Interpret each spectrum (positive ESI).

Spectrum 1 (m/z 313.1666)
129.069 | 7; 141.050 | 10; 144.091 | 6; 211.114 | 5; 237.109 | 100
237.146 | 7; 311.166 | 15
Best ion formula, uncertain: C20H22N2Na+. Another ion of the same compound would help confirm this. Much of the strong signal is not assigned to this ion. Retention 189 s.

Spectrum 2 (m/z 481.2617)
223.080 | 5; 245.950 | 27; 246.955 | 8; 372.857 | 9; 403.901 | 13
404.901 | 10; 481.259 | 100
The ion is C20H42NaO11+. Another ion of the same compound would help confirm this. Retention 160 s.

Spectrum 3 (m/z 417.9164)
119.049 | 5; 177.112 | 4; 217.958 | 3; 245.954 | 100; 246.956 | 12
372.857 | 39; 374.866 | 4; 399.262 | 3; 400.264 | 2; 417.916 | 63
Likely inorganic or metal-containing ion. Retention 163 s.

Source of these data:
Organism: Cyanobacteria
MS platform: maXis
Title: Cyanobacteria Plate 32 33 34
